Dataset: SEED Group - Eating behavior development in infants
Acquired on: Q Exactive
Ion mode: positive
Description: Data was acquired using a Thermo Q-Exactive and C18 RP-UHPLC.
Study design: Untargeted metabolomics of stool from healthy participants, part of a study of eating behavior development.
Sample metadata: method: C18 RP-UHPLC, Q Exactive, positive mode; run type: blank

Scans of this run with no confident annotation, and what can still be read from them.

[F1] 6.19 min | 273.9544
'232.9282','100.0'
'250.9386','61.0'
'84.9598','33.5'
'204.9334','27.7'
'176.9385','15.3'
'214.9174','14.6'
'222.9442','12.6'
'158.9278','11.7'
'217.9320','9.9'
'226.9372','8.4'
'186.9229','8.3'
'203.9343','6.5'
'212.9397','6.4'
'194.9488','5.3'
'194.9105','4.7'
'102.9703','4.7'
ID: Reads as inorganic or metal-containing ion.

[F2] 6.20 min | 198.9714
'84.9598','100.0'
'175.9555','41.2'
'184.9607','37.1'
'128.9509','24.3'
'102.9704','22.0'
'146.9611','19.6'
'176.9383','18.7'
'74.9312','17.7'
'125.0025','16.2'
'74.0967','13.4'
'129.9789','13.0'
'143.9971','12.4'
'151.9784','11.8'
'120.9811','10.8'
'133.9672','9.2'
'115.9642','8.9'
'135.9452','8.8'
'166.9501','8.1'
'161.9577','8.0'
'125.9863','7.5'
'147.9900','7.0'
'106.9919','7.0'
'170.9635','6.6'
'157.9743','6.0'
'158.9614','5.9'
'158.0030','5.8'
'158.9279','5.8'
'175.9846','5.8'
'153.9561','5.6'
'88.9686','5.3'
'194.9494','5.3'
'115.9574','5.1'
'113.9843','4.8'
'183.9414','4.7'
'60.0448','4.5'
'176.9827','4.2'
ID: Reads as inorganic or metal-containing ion.

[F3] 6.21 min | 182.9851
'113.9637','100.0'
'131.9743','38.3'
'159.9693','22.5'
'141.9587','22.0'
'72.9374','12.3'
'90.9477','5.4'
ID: Reads as inorganic or metal-containing ion.

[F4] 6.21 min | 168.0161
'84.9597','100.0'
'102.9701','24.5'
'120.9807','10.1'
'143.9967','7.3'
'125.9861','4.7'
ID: Reads as inorganic or metal-containing ion.

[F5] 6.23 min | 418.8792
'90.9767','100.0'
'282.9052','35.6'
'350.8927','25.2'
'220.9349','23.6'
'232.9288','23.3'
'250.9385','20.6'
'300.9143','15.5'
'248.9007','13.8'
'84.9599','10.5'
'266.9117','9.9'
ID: Reads as inorganic or metal-containing ion.

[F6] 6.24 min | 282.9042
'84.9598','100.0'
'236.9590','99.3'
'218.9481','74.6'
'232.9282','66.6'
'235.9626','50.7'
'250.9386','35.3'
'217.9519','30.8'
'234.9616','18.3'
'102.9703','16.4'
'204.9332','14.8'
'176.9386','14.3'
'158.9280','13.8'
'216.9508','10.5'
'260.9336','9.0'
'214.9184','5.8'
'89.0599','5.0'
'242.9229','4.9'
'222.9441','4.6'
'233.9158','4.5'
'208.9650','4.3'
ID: Reads as inorganic or metal-containing ion.

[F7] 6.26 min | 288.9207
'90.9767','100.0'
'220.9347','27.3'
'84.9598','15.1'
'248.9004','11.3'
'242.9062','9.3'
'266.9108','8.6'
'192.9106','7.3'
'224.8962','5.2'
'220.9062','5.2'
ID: Reads as inorganic or metal-containing ion.

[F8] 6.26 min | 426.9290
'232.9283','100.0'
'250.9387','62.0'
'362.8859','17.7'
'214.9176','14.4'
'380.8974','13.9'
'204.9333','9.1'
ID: Reads as inorganic or metal-containing ion.

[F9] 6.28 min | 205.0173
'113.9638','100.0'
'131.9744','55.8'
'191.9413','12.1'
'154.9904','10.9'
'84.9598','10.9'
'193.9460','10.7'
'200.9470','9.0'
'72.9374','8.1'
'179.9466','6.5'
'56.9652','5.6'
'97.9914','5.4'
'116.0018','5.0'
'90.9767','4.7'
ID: Reads as inorganic or metal-containing ion.

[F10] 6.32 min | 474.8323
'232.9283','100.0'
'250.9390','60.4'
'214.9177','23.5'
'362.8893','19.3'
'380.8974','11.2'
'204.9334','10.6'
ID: Reads as inorganic or metal-containing ion.

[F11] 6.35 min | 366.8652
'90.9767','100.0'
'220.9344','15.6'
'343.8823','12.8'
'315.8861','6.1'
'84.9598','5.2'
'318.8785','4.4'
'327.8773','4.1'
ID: Reads as inorganic or metal-containing ion.

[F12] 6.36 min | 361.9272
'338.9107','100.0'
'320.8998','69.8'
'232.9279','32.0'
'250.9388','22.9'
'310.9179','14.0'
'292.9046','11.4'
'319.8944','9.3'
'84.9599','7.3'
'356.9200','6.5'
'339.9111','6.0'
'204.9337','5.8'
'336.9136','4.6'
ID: Reads as inorganic or metal-containing ion.

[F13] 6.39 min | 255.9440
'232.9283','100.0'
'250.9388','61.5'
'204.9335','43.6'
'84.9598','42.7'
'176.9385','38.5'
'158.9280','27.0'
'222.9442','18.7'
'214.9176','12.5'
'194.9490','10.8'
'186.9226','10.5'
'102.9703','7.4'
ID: Reads as inorganic or metal-containing ion.

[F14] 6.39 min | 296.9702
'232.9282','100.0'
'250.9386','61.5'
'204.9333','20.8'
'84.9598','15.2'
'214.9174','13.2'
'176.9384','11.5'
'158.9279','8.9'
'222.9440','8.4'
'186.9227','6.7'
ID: Reads as inorganic or metal-containing ion.

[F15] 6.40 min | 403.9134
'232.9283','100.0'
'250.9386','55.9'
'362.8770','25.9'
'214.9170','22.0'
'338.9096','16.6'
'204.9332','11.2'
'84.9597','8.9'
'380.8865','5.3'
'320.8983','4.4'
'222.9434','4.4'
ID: Reads as inorganic or metal-containing ion.

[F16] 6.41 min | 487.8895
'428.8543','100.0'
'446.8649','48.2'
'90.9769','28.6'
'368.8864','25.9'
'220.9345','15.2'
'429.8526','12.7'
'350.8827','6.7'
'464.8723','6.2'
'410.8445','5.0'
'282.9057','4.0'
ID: Reads as inorganic or metal-containing ion.
